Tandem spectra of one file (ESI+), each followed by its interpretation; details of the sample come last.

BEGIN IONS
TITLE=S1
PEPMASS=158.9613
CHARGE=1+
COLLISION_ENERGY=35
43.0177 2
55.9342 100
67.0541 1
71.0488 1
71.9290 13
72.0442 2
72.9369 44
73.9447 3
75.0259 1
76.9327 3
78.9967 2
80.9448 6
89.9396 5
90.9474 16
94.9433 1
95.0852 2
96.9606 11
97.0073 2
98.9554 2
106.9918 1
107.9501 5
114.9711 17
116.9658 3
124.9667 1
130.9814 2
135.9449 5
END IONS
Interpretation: Reads as inorganic or metal-containing ion. Confidence 0.80. tR 320 s.

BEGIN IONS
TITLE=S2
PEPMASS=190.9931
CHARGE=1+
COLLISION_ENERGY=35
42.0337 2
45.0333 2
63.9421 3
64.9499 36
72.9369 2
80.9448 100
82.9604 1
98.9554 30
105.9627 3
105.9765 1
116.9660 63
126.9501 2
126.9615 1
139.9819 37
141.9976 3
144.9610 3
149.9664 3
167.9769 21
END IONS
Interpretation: Reads as inorganic or metal-containing ion. Confidence 0.80. tR 320 s.

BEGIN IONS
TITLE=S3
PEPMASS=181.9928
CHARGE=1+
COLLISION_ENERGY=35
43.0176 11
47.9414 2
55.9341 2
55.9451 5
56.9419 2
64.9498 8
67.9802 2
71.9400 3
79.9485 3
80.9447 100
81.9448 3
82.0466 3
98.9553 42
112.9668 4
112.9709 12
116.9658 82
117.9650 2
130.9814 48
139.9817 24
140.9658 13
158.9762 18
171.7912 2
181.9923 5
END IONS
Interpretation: Reads as inorganic or metal-containing ion. Confidence 0.80. tR 320 s.

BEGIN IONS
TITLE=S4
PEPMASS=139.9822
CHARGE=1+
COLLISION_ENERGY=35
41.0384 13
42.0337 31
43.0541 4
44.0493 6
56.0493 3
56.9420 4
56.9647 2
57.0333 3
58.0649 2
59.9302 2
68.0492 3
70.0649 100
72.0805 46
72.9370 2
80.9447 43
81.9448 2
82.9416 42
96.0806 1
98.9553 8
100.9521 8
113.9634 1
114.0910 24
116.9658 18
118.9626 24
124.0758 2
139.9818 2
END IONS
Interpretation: Reads as inorganic or metal-containing ion. A better scan would help confirm this. Confidence 0.78. tR 321 s.

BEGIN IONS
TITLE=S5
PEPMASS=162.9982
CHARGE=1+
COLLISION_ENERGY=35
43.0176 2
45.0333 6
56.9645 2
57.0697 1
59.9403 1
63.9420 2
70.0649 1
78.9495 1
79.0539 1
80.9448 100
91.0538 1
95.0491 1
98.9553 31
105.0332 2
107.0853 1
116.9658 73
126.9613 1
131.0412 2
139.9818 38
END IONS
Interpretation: Reads as inorganic or metal-containing ion. Confidence 0.80. tR 321 s.

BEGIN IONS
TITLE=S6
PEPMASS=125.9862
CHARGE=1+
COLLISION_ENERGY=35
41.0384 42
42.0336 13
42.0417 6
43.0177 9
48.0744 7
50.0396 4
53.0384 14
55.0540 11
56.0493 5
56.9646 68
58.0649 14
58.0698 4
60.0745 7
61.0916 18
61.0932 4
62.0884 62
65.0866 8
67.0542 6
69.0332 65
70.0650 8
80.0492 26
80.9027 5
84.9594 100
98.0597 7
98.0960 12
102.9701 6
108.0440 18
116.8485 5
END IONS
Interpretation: Probably not a sample metabolite as such: calcium adduct ion, CaC3H4NO2+. Confidence 0.60. The spectrum may be mixed. tR 322 s.

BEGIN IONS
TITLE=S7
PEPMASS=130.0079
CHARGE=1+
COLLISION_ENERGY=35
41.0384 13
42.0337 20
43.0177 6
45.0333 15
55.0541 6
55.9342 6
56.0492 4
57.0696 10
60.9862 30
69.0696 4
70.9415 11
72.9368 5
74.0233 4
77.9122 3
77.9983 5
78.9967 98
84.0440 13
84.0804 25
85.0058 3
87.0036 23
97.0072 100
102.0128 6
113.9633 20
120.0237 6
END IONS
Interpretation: No annotation. tR 323 s.

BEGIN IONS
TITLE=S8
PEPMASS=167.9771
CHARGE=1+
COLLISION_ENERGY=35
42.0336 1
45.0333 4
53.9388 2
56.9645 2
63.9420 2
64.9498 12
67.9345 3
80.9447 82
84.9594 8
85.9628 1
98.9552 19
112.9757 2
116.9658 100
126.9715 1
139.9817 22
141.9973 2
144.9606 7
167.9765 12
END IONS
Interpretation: Reads as inorganic or metal-containing ion. Confidence 0.80. tR 323 s.

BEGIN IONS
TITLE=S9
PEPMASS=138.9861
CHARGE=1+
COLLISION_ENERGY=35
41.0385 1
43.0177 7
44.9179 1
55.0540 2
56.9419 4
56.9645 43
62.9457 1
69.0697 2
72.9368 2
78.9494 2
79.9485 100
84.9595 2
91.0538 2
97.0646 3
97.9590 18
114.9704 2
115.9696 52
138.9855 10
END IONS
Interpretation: Reads as inorganic or metal-containing ion. Confidence 0.80. tR 323 s.

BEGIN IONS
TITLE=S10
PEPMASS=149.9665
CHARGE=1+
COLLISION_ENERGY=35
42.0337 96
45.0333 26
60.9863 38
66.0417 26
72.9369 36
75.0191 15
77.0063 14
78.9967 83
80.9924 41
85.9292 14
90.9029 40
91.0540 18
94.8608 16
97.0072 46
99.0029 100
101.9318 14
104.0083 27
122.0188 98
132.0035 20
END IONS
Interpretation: Unknown. tR 323 s.

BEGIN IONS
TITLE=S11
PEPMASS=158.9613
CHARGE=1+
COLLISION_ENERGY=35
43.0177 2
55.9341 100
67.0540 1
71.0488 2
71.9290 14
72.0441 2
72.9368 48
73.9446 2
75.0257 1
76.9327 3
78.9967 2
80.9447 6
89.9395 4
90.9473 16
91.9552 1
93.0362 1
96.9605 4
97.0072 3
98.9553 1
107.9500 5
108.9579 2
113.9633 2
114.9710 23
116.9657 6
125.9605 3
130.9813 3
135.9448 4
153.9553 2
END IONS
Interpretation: Reads as inorganic or metal-containing ion. Confidence 0.80. tR 323 s.

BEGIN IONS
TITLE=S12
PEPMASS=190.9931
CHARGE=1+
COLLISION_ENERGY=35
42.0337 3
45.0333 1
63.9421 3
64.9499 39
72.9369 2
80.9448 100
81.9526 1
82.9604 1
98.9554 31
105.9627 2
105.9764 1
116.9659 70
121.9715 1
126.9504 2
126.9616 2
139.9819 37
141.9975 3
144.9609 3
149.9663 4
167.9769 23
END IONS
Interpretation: Reads as inorganic or metal-containing ion. Confidence 0.80. tR 324 s.

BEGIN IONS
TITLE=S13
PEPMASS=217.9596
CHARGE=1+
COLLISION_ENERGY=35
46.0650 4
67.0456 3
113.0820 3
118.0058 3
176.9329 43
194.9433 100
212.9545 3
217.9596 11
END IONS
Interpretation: Probably not a sample metabolite as such: salt cluster ion, C4H7NO3NaK2+. Confidence 0.97. tR 324 s.

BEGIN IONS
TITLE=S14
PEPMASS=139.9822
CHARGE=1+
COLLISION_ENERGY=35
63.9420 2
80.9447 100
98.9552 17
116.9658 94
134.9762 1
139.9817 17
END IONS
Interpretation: Reads as inorganic or metal-containing ion. Confidence 0.80. tR 324 s.

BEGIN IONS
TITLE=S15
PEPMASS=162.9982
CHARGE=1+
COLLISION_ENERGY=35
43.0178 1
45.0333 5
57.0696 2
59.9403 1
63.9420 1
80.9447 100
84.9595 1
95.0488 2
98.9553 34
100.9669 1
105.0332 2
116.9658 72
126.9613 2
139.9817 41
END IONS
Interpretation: Reads as inorganic or metal-containing ion. Confidence 0.80. tR 324 s.

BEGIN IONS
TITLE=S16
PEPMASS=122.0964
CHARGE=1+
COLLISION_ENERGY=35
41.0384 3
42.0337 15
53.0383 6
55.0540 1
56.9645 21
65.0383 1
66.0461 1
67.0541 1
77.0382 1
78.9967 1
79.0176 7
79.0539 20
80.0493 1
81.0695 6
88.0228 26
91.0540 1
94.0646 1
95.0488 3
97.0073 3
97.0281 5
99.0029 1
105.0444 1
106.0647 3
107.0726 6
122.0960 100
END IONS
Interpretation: Ion C8H12N+, likely [M+H]+ of C8H11N; structure open. tR 325 s.

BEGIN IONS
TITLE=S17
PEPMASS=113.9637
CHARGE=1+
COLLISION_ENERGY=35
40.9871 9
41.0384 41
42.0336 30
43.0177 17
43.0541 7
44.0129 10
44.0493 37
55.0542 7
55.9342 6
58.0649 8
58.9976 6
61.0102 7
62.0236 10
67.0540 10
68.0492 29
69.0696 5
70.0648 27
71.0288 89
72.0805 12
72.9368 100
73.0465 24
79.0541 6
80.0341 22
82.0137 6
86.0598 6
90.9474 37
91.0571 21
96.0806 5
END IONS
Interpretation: No confident match or formula. tR 325 s.

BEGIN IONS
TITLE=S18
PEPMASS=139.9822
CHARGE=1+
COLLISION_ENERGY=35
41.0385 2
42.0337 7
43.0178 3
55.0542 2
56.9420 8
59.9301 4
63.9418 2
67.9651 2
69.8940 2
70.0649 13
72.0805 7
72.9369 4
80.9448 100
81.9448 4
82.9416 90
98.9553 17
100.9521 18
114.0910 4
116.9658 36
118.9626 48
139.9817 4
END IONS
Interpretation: Reads as inorganic or metal-containing ion. Confidence 0.80. tR 325 s.

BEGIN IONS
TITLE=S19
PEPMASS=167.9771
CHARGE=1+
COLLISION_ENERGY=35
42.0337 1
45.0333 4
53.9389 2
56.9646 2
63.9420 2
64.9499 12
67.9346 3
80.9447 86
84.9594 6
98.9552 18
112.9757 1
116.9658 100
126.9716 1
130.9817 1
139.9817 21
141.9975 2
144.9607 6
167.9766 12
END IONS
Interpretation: Reads as inorganic or metal-containing ion. Confidence 0.80. tR 326 s.

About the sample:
Organism or sample type: Homo sapiens
Mass spectrometer: Thermo Orbitrap Fusion Lumos Tribrid
Treatment: CD19 CAR T cell therapy
Method: reversed-phase positive
Material: bone marrow serum
Time: day 28 after CAR T infusion
Clinical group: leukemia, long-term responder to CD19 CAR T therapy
Sample metadata: outcome: Long-term responders
Dataset: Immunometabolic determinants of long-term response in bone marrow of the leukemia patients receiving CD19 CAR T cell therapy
